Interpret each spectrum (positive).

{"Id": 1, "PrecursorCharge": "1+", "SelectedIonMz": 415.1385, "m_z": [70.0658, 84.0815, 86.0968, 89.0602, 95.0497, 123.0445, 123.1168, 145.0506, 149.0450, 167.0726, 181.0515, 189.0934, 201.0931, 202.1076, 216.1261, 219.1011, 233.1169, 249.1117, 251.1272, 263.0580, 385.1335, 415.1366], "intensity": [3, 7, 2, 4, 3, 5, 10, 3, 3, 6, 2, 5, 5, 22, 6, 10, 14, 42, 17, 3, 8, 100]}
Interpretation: By mass alone: 123.1168 C9H15+, 123.0445 C7H7O2+, 95.0497 C6H7O+, 89.0602 C4H9O2+, 86.0968 C5H12N+, 84.0815 C5H10N+, 70.0658 C4H8N+. Retention 2.1 min.

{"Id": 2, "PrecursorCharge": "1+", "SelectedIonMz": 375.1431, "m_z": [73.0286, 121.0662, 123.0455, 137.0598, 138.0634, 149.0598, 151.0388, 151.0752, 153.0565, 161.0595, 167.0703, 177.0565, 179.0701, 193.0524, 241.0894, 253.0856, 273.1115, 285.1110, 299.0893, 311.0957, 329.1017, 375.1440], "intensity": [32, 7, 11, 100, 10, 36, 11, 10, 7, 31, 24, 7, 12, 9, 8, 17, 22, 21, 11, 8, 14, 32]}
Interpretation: [M+H]+ of C20H22O7; a weak lead is COc1cc(C2Oc3c(OC)cc(C(=O)CCO)cc3C2CO)ccc1O or something close to it. Confidence 0.50. Retention 2.1 min.
Possible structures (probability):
  COc1cc(C2Oc3c(OC)cc(C(=O)CCO)cc3C2CO)ccc1O as [M+H]+ 0.38
  COc1cc(C(O)C(CO)Oc2ccc(C(=O)CCO)cc2OC)ccc1O as [M+H-H2O]+ 0.04
  not listed 0.58
Peaks:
  73.0286 C3H5O2+
  137.0598 C8H9O2+
  149.0598 C9H9O2+
  151.0388 C8H7O3+
  151.0752 C9H11O2+
  161.0595 C10H9O2+
  167.0703 C9H11O3+
  179.0701 C10H11O3+
  253.0856 C16H13O3+
  273.1115 C16H17O4+
  285.1110 C17H17O4+ loss of C3H6O3
  299.0893 C17H15O5+ loss of C3H8O2
  329.1017 C18H17O6+ loss of C2H6O
  375.1440 precursor

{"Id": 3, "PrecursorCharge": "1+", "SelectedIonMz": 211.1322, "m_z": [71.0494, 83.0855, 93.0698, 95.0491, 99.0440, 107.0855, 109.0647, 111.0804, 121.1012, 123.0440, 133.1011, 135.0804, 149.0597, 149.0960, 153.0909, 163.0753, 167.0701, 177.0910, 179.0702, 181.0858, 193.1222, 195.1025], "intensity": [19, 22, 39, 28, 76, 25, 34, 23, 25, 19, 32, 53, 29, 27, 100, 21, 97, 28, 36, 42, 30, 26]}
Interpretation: Ion C12H19O3+, likely [M+H]+ of C12H18O3; structure open. A better scan would help confirm this. Confidence 0.87. Retention 2.1 min.
Peaks:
  71.0494 C4H7O+
  83.0855 C6H11+
  93.0698 C7H9+
  95.0491 C6H7O+
  99.0440 C5H7O2+
  107.0855 C8H11+
  109.0647 C7H9O+
  111.0804 C7H11O+
  121.1012 C9H13+ loss of C3H6O3
  123.0440 C7H7O2+ loss of C5H12O
  133.1011 C10H13+ loss of C2H6O3
  149.0597 C9H9O2+ loss of C3H10O
  149.0960 C10H13O+ loss of C2H6O2
  153.0909 C9H13O2+ loss of C3H6O
  163.0753 C10H11O2+ loss of C2H8O
  167.0701 C9H11O3+ loss of C3H8
  177.0910 C11H13O2+ loss of CH6O
  181.0858 C10H13O3+ loss of C2H6
  193.1222 C12H17O2+ loss of H2O
  195.1025 C11H15O3+ loss of CH4

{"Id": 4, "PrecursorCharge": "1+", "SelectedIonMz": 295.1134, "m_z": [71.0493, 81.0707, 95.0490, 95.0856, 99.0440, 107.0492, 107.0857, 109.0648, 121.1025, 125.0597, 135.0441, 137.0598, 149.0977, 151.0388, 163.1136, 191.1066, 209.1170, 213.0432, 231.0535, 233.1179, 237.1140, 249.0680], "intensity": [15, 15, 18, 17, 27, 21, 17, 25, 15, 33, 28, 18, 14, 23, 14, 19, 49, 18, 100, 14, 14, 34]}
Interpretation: By mass alone: 107.0857 C8H11+, 95.0856 C7H11+, 81.0707 C6H9+. Retention 2.1 min.

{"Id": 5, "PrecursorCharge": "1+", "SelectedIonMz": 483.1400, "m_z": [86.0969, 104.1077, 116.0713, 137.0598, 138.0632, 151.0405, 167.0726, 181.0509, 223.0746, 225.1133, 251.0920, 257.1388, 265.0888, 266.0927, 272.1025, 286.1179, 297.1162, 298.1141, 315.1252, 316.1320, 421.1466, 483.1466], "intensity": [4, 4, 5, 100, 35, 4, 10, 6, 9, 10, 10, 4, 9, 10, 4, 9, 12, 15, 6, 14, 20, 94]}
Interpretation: Candidate ion formulas, none certain: C24H23N2O9+ 0.10. Retention 2.2 min.

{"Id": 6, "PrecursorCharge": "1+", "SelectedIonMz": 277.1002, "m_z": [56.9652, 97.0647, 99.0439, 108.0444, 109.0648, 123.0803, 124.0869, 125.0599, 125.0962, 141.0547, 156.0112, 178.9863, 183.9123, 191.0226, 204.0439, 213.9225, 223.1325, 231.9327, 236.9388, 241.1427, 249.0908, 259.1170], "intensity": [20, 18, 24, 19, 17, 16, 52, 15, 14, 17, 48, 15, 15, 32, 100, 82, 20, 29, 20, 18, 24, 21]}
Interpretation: Reads as metal adduct ion. Confidence 0.50. Retention 2.2 min.

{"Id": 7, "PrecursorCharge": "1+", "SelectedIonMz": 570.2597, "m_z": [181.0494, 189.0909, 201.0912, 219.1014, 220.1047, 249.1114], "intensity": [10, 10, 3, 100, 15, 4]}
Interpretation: [M+NH4]+ of C27H36O12; a weak lead is 5'-Methoxyisolariciresinol 3alpha-O-beta-glucopyranoside, COc1cc2c(cc1O)C(c1cc(OC)c(O)c(OC)c1)C(COC1OC(CO)C(O)C(O)C1O)C(CO)C2 or something close to it. Likely class: Lignan glycosides. Confidence 0.53. Retention 2.2 min.
Possible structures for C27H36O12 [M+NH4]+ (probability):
  5'-Methoxyisolariciresinol 3alpha-O-beta-glucopyranoside, COc1cc2c(cc1O)C(c1cc(OC)c(O)c(OC)c1)C(COC1OC(CO)C(O)C(O)C1O)C(CO)C2 0.18
  Lyoniside, COc1cc(C2c3c(cc(OC)c(O)c3OC)CC(CO)C2COC2OCC(O)C(O)C2O)cc(OC)c1O 0.13
  not listed 0.69
Peaks:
  181.0494 C9H9O4+
  189.0909 C12H13O2+
  219.1014 C13H15O3+
  249.1114 C14H17O4+

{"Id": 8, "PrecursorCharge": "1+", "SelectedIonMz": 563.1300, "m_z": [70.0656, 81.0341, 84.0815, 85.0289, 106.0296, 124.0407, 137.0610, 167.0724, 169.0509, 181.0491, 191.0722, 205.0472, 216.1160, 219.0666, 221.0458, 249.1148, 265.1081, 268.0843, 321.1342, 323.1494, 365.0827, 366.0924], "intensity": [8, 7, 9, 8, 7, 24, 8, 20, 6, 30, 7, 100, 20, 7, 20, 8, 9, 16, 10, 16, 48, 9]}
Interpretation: By mass alone: 85.0289 C4H5O2+, 84.0815 C5H10N+, 81.0341 C5H5O+, 70.0656 C4H8N+. Retention 2.3 min.

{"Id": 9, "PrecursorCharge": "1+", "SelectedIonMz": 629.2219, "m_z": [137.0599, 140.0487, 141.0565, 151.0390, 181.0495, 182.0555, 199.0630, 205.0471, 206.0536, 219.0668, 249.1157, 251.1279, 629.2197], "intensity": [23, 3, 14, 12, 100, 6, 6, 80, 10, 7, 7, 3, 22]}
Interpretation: Tentative composition C30H38NaO13+. Confidence 0.51. Retention 2.4 min.
Peaks:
  137.0599 C8H9O2+
  151.0390 C8H7O3+
  181.0495 C9H9O4+
  205.0471 C9H10NaO4+
  206.0536 C9H11NaO4+•
  629.2197 precursor

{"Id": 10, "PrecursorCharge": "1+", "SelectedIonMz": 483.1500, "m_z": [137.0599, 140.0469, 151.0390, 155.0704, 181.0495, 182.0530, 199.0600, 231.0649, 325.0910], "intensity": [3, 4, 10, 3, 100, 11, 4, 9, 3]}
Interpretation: [M+H]+ of C22H26O12; a weak lead is 4-Hydroxy-2-methoxyphenol 1-O-(6-O-syringoyl)glucoside, COc1cc(O)ccc1OC1OC(COC(=O)c2cc(OC)c(O)c(OC)c2)C(O)C(O)C1O or something close to it. Likely class: Tannins. Confidence 0.51. Retention 2.4 min.
Possible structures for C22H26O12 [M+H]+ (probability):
  COc1cc(OC2OC(COC(=O)c3cc(OC)c(O)c(OC)c3)C(O)C(O)C2O)ccc1O 0.13
  4-Hydroxy-2-methoxyphenol 1-O-(6-O-syringoyl)glucoside, COc1cc(O)ccc1OC1OC(COC(=O)c2cc(OC)c(O)c(OC)c2)C(O)C(O)C1O 0.07
  not listed 0.80
Peaks:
  151.0390 C8H7O3+
  181.0495 C9H9O4+
  231.0649 C13H11O4+

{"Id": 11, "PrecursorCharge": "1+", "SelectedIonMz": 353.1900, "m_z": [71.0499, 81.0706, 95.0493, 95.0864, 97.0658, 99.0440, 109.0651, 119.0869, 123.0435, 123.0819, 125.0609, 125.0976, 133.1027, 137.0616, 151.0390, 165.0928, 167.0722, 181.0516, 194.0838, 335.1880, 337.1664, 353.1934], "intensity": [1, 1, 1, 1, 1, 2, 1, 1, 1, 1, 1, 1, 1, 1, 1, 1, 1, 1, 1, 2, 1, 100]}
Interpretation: By mass alone: 97.0658 C6H9O+, 95.0864 C7H11+, 81.0706 C6H9+, 71.0499 C4H7O+. Retention 2.4 min.

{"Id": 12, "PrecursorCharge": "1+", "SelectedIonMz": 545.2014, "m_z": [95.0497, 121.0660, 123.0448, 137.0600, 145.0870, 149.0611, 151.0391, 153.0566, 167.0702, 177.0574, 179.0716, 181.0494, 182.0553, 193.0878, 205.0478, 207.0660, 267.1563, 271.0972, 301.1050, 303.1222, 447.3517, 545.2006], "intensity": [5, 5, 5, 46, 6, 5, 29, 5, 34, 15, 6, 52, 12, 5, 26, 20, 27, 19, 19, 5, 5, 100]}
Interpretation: By mass alone: 123.0448 C7H7O2+, 95.0497 C6H7O+. Retention 2.5 min.

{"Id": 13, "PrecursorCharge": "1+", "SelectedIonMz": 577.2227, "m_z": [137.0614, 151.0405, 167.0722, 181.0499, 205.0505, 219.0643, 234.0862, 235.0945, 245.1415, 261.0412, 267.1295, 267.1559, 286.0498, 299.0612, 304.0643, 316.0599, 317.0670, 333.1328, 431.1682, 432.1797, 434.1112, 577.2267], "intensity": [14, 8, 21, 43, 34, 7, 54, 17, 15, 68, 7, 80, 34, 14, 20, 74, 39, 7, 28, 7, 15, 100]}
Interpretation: Ion C27H38NaO12+, likely [M+Na]+ of C27H38O12; structure open. Confidence 0.72. Retention 2.5 min.
Peaks:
  181.0499 C9H9O4+
  205.0505 C11H9O4+
  234.0862 C11H15NaO4+•
  235.0945 C11H16NaO4+
  261.0412 C13H9O6+
  267.1559 C13H24NaO4+
  299.0612 C9H15O11+
  316.0599 C16H12O7+•
  317.0670 C16H13O7+
  431.1682 C21H28NaO8+
  577.2267 precursor

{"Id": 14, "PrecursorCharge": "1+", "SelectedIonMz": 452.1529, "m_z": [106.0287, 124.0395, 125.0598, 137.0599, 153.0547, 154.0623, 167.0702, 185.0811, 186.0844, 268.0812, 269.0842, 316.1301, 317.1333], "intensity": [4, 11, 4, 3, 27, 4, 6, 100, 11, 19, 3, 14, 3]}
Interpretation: Ion C21H26NO10+, likely [M+H]+ of C21H25NO10; structure open. Confidence 0.90. Retention 2.5 min.
Possible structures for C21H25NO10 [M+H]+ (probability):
  COc1cc(OC2OC(COC(=O)c3cccnc3)C(O)C(O)C2O)cc(OC)c1OC (in silico) 0.22
  not listed 0.78
Peaks:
  124.0395 C6H6NO2+
  153.0547 C8H9O3+
  167.0702 C9H11O3+
  185.0811 C9H13O4+
  268.0812 C12H14NO6+
  316.1301 C18H20O5+•

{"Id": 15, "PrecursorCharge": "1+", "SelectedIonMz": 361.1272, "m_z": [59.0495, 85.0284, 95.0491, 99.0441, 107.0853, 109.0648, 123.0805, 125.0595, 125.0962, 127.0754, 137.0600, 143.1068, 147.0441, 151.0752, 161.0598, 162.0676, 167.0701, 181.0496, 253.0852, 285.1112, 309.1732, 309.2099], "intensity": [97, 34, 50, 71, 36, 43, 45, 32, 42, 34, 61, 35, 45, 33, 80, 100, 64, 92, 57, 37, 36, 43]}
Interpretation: Tentative composition C19H21O7+. Confidence 0.76. Retention 2.6 min.
Peaks:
  59.0495 C3H7O+
  85.0284 C4H5O2+
  95.0491 C6H7O+
  99.0441 C5H7O2+
  107.0853 C8H11+
  109.0648 C7H9O+
  125.0595 C7H9O2+
  127.0754 C7H11O2+
  137.0600 C8H9O2+
  143.1068 C8H15O2+
  147.0441 C9H7O2+
  151.0752 C9H11O2+
  161.0598 C10H9O2+
  162.0676 C10H10O2+•
  167.0701 C9H11O3+
  181.0496 C9H9O4+
  253.0852 C16H13O3+
  285.1112 C17H17O4+ loss of C2H4O3

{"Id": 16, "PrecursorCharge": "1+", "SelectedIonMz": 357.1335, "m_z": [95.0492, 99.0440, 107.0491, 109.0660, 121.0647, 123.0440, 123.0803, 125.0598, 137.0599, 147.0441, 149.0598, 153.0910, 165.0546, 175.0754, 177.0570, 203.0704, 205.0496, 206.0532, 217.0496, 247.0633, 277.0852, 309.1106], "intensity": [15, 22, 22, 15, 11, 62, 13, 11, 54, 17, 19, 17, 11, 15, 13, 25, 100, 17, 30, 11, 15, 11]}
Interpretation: Ion C20H21O6+, likely [M+H]+ of C20H20O6; structure open. Confidence 0.74. Retention 2.7 min.
Peaks:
  95.0492 C6H7O+
  99.0440 C5H7O2+
  107.0491 C7H7O+
  121.0647 C8H9O+
  123.0440 C7H7O2+
  125.0598 C7H9O2+
  137.0599 C8H9O2+
  147.0441 C9H7O2+
  149.0598 C9H9O2+
  153.0910 C9H13O2+
  165.0546 C9H9O3+
  175.0754 C11H11O2+
  203.0704 C12H11O3+
  205.0496 C11H9O4+
  217.0496 C12H9O4+
  277.0852 C18H13O3+ loss of C2H8O3
  309.1106 C19H17O4+ loss of CH4O2

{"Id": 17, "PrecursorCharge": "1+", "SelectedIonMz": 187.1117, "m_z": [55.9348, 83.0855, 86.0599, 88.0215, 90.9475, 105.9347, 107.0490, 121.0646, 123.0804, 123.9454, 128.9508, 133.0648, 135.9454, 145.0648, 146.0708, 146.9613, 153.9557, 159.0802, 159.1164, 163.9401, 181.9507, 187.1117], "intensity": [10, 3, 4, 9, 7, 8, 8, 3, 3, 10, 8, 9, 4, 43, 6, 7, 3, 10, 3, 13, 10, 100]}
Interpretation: Composition C13H15O+; not identified further. A better scan would help confirm this. Retention 2.7 min.

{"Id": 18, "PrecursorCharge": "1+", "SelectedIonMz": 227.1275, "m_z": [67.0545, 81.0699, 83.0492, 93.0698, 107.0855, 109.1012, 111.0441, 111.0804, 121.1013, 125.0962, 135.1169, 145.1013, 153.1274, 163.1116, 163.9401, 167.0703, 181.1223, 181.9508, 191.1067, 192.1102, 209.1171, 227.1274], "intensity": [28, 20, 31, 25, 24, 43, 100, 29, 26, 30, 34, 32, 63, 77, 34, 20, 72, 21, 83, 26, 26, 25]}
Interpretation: Ion C12H19O4+, likely [M+H]+ of C12H18O4; structure open. Confidence 0.81. Retention 2.9 min.
Peaks:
  67.0545 C5H7+
  81.0699 C6H9+
  83.0492 C5H7O+
  93.0698 C7H9+
  107.0855 C8H11+
  109.1012 C8H13+
  111.0441 C6H7O2+
  111.0804 C7H11O+
  121.1013 C9H13+
  135.1169 C10H15+ loss of C2H4O4
  145.1013 C11H13+ loss of CH6O4
  153.1274 C10H17O+ loss of C2H2O3
  163.1116 C11H15O+ loss of CH2O2 + H2O
  167.0703 C9H11O3+ loss of C3H8O
  181.1223 C11H17O2+ loss of CH2O2
  191.1067 C12H15O2+ loss of 2 H2O
  209.1171 C12H17O3+ loss of H2O
  227.1274 precursor

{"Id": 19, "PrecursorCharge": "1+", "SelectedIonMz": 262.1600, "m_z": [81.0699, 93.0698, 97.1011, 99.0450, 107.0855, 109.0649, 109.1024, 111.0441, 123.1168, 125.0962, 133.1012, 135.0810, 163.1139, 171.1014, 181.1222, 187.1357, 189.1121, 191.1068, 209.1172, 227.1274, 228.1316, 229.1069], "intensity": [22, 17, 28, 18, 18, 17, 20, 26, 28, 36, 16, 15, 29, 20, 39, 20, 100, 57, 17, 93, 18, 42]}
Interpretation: By mass alone: 123.1168 C9H15+, 99.0450 C5H7O2+, 97.1011 C7H13+, 81.0699 C6H9+. Retention 2.9 min.

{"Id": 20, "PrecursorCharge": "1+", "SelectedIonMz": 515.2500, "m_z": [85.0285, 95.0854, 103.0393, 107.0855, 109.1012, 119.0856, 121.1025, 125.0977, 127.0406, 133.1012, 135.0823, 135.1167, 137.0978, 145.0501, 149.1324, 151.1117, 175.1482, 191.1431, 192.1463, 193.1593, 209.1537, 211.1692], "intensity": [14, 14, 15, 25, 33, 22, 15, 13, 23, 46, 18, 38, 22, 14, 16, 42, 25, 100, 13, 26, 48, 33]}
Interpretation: Ion C25H39O11+, likely [M+H]+ of C25H38O11; structure open. Confidence 0.89. Retention 3.0 min.
Possible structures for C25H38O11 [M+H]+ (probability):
  CC1=CC(=O)CC(C)(C)C1C=CC(C)OC1OC(CO)C(O)C(OC(=O)CC(C)(O)CC(=O)O)C1O (in silico) 0.11
  CC1=CC(=O)CC(C)(C)C1C=CC(C)OC1OC(COC(=O)CC(C)(O)CC(=O)O)C(O)C(O)C1O (in silico) 0.03
  not listed 0.86
Peaks:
  85.0285 C4H5O2+
  95.0854 C7H11+
  103.0393 C4H7O3+
  107.0855 C8H11+
  109.1012 C8H13+
  119.0856 C9H11+
  133.1012 C10H13+
  135.1167 C10H15+
  145.0501 C6H9O4+
  149.1324 C11H17+
  151.1117 C10H15O+
  175.1482 C13H19+
  191.1431 C13H19O+
  193.1593 C13H21O+
  209.1537 C13H21O2+
  211.1692 C13H23O2+

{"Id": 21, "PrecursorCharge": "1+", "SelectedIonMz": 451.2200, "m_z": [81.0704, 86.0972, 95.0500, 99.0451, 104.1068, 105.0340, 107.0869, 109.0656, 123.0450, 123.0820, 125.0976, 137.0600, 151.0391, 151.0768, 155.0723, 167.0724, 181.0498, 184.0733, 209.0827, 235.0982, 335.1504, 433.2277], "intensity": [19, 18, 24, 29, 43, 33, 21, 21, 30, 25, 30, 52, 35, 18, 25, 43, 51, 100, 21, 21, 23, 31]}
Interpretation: By mass alone: 123.0450 C7H7O2+, 109.0656 C7H9O+, 104.1068 C5H14NO+, 99.0451 C5H7O2+, 95.0500 C6H7O+, 86.0972 C5H12N+, 81.0704 C6H9+. Retention 3.0 min.

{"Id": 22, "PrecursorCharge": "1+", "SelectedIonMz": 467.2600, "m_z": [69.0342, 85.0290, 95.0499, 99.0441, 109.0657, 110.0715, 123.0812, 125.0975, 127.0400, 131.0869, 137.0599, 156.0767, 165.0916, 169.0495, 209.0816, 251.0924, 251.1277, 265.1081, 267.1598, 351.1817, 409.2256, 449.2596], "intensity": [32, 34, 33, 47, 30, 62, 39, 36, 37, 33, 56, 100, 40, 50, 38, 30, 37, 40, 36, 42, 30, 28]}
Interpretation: By mass alone: 109.0657 C7H9O+, 95.0499 C6H7O+, 85.0290 C4H5O2+, 69.0342 C4H5O+. Retention 3.0 min.

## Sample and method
Organism or sample type: Homo sapiens
Instrument: Q Exactive
Preparation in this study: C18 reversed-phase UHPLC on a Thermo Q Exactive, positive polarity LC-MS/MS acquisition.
Run details: method: C18 RP-UHPLC, positive mode, Q Exactive; material: feces
Project: ONR HumanStudy
Tags: Sleep
